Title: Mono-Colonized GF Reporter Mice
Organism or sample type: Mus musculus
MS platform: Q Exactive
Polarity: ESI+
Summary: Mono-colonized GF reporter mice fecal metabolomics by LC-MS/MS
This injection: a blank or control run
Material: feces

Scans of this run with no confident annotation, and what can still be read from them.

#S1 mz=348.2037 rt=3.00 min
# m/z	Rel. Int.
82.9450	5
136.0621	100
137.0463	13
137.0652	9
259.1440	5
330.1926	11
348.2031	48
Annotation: Likely formula C17H25N5O3 ([M+H]+, ion C17H26N5O3+). (p = 0.78).
Peak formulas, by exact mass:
  136.0621: C5H6N5+
  137.0463: C5H5N4O+
  259.1440: C15H19N2O2+ (loss of C2H7N3O)
  330.1926: C17H24N5O2+ (loss of H2O)
  348.2031: C17H26N5O3+ precursor
Chance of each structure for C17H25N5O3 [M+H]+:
  O=C(O)CCCCCCCCCCC(=O)Nc1ncnc2nc[nH]c12 (in silico) 16%
  not listed 84%

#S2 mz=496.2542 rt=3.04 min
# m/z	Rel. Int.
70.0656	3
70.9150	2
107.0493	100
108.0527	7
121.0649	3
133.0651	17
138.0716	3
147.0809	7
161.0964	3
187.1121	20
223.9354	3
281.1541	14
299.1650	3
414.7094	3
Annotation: [M+NH4]+ of C25H34O9; a weak lead is OCC1OC(OC(CCc2ccc(O)cc2)CC(O)CCc2ccc(O)cc2)C(O)C(O)C1O or something close to it. (p = 0.51).
Peak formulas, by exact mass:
  107.0493: C7H7O+
  133.0651: C9H9O+
  147.0809: C10H11O+
  187.1121: C13H15O+
Chance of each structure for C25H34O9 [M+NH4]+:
  OCC1OC(OC(CCc2ccc(O)cc2)CC(O)CCc2ccc(O)cc2)C(O)C(O)C1O 51%
  OCC1OC(OC(CCc2ccc(O)cc2)C(O)CCCc2ccc(O)cc2)C(O)C(O)C1O 6%
  not listed 43%

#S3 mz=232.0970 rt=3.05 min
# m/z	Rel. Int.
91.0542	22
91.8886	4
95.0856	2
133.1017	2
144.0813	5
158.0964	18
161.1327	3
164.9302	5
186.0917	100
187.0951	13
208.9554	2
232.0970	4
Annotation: Likely formula C13H13NO3 ([M+H]+, ion C13H14NO3+). (p = 0.87).
Peak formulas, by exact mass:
  91.0542: C7H7+
  144.0813: C10H10N+ (loss of C3H4O3)
  158.0964: C11H12N+ (loss of C2H2O3)
  186.0917: C12H12NO+ (loss of CH2O2)
  232.0970: C13H14NO3+ precursor

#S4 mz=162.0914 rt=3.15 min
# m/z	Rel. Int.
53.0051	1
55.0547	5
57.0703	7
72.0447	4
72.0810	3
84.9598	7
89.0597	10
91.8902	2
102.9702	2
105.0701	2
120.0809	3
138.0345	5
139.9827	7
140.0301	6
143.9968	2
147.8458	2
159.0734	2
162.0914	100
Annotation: Ion formula C10H12NO+; adduct and structure open.

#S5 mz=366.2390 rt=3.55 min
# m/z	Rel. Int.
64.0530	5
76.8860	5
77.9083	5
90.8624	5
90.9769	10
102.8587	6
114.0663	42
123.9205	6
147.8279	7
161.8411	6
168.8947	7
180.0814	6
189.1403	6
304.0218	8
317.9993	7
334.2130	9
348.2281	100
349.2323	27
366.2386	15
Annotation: Ion formula probably C19H32N3O4+. (p = 0.75).
Peak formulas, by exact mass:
  114.0663: C4H8N3O+
  180.0814: C13H10N+
  334.2130: C18H28N3O3+ (loss of CH4O)
  348.2281: C19H30N3O3+ (loss of H2O)
  366.2386: C19H32N3O4+ precursor

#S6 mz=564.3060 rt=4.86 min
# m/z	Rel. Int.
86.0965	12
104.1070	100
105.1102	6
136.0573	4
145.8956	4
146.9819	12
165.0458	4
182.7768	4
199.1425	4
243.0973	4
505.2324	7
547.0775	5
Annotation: Tentatively the lipid LPC 20:5 (C28H48NO7P, [M+Na]+). (p = 0.65).
Peak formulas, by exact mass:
  86.0965: C5H12N+
  104.1070: C5H14NO+
  146.9819: C2H5NaO4P+
  505.2324: C25H39NaO7P+ (loss of C3H9N)

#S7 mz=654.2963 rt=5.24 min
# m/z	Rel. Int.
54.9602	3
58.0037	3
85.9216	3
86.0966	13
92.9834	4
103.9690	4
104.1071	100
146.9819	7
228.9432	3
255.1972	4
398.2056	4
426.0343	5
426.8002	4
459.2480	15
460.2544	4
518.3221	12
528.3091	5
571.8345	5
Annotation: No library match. Formula: undetermined. Small ions: 104.1071 C5H14NO+, 86.0966 C5H12N+. Often a marker: 104.1071 (choline); isomers are possible.

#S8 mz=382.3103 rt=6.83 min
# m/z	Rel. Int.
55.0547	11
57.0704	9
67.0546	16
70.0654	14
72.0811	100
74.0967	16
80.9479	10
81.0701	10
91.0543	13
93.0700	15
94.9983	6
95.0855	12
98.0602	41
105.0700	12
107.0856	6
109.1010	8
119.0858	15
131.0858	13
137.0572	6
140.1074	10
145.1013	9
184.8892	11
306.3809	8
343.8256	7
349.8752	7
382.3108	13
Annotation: Tentatively the lipid FA 22:6 amide of pyrrolidine (C26H39NO, [M+H]+). (p = 0.80).
Peak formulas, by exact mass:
  55.0547: C4H7+
  57.0704: C4H9+
  67.0546: C5H7+
  70.0654: C4H8N+
  72.0811: C4H10N+
  74.0967: C4H12N+
  81.0701: C6H9+
  91.0543: C7H7+
  93.0700: C7H9+
  95.0855: C7H11+
  98.0602: C5H8NO+
  105.0700: C8H9+
  107.0856: C8H11+
  109.1010: C8H13+
  119.0858: C9H11+
  131.0858: C10H11+
  140.1074: C8H14NO+
  145.1013: C11H13+
  382.3108: C26H40NO+ precursor

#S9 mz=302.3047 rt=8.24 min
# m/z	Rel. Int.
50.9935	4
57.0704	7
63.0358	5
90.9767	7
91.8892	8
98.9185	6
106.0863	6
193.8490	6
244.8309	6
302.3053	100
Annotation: Ion formula C18H40NO2+; adduct and structure open. A better scan would help confirm this.
